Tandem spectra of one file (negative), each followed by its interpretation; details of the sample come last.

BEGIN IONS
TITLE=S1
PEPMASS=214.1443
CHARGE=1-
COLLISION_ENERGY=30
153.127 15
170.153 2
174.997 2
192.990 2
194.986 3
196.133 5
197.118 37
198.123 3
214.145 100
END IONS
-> Ion formula probably C11H20NO3-. Retention 645 s.

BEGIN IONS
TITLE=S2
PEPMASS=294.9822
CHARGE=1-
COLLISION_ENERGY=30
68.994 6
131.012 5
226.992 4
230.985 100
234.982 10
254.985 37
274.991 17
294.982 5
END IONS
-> Likely inorganic or metal-containing ion. Retention 677 s.

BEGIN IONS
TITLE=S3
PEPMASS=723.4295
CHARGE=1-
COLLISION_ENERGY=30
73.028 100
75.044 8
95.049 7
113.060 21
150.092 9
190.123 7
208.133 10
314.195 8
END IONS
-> Not annotated. Retention 680 s.

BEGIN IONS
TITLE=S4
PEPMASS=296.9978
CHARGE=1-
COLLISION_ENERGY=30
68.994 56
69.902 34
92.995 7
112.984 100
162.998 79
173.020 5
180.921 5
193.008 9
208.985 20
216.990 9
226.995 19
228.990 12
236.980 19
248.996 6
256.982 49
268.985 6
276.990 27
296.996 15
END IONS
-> Mass differences fit HF to 276.990. Retention 720 s.

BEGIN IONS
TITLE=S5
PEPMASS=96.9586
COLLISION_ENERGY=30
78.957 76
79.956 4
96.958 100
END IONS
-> Likely inorganic or metal-containing ion. Retention 738 s.

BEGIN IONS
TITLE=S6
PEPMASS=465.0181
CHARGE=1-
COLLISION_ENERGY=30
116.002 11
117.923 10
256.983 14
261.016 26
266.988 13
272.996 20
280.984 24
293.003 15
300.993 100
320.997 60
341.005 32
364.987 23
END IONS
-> Ranked ion formulas (unconfirmed): C14H14N2O14P-, score 0.15. Retention 748 s.

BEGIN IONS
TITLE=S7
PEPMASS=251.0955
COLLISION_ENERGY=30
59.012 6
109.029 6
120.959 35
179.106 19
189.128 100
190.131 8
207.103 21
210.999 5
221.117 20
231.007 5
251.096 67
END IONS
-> Mass differences fit CO2 to 207.103. Retention 755 s.

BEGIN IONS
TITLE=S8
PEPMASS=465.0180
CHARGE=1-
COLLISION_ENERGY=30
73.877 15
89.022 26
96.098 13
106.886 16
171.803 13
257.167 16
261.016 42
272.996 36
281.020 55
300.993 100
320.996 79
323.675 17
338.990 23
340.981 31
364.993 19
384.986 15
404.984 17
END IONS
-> Ranked ion formulas (unconfirmed): C17H13N4O8S2-, score 0.11. Retention 794 s.

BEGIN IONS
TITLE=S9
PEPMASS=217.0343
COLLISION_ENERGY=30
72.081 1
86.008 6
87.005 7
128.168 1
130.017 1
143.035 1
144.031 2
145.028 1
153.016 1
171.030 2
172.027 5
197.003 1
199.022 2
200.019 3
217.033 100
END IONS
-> Mass differences fit H2O to 199.022. Retention 804 s.

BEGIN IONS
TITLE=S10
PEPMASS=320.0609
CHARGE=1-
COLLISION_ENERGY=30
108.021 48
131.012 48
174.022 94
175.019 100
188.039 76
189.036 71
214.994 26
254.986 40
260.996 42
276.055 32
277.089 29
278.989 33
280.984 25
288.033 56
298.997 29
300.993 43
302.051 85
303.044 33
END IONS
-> Mass differences fit CH4O to 288.033. Retention 837 s.

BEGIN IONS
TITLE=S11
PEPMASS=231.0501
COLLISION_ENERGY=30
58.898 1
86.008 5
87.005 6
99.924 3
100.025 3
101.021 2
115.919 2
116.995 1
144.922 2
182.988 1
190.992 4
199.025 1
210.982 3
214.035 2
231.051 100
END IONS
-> Likely magnesium adduct ion: MgC10H8N4Na-. Retention 854 s.

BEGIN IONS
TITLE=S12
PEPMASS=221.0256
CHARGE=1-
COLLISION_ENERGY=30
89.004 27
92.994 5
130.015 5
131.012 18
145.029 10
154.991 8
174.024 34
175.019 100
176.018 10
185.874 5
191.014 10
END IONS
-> Mass differences fit CH2O to 191.014, CH2O2 to 175.019. Retention 865 s.

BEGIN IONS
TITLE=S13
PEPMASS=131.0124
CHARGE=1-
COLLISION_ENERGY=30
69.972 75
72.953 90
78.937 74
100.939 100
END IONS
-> Likely inorganic or metal-containing ion. Retention 882 s.

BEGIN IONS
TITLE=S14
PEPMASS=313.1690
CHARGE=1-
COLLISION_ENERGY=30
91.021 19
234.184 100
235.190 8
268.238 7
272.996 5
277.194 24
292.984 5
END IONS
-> Ranked ion formulas (unconfirmed): C15H26N2O3P-, score 0.14. Retention 915 s.

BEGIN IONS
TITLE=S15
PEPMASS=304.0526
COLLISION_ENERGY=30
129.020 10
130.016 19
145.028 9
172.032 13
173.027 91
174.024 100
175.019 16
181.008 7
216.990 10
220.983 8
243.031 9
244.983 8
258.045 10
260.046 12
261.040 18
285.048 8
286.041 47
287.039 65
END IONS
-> Mass differences fit H2O to 286.041, CH2O2 to 258.045. Retention 923 s.

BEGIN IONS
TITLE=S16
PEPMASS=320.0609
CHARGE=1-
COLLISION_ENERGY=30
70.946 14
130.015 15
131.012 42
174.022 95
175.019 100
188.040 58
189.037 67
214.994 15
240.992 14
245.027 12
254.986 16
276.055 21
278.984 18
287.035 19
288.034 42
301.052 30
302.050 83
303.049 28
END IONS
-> Mass differences fit CH4O to 288.034, C2H5NO2 to 245.027. Retention 923 s.

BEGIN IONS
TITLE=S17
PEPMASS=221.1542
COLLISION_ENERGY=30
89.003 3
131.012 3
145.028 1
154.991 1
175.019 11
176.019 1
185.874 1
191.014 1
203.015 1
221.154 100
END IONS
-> Ion formula probably C14H21O2-. Another ion of the same compound would help confirm this. The spectrum may be mixed. Retention 927 s.

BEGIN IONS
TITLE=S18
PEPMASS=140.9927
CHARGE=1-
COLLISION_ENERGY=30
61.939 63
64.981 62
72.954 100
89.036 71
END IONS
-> Likely inorganic or metal-containing ion. Retention 1013 s.

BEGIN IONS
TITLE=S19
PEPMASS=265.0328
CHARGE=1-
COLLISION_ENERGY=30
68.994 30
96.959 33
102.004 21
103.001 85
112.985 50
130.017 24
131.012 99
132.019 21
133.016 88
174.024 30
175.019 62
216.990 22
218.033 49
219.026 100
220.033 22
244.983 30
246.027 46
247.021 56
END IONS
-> Mass differences fit H2O to 247.021, CH2O2 to 219.026. Retention 1037 s.

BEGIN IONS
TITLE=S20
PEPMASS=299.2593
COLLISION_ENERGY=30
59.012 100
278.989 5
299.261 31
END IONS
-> Ion formula probably C18H35O3-. This spectrum alone may not be enough to confirm it. Retention 1092 s.
Annotated peaks: 59.012: C2H3O2-

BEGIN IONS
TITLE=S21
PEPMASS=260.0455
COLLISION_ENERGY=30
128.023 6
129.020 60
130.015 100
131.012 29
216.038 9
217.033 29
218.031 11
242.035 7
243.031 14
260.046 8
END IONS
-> No confident match or formula. Retention 1121 s.

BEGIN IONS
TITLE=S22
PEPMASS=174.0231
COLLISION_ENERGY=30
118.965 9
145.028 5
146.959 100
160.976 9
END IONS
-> Likely inorganic or metal-containing ion. Retention 1126 s.

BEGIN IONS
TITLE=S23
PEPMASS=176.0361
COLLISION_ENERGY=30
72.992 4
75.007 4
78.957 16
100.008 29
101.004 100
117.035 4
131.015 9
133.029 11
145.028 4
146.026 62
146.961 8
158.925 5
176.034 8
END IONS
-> Mass differences fit HNCO to 133.029, C2H5NO2 to 101.004. Retention 1286 s.

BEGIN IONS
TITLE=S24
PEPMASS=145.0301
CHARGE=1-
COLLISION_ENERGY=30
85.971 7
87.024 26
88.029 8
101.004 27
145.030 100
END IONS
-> Ion formula probably C2H5N6S-. Retention 1394 s.

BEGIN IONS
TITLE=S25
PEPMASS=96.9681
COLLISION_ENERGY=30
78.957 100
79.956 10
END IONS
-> Likely inorganic or metal-containing ion. Retention 1453 s.

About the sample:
Organism: Homo sapiens
Mass spectrometer: Agilent 6545 QTOF
Preparation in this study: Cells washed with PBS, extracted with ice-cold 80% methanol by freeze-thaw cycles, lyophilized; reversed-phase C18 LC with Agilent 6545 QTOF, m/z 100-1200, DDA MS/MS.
Genotype: KDM2B knockdown (shKDM2B)
Extract: 80% methanol
Strain: MDA-MB-231
Material: breast cancer cells
Sample: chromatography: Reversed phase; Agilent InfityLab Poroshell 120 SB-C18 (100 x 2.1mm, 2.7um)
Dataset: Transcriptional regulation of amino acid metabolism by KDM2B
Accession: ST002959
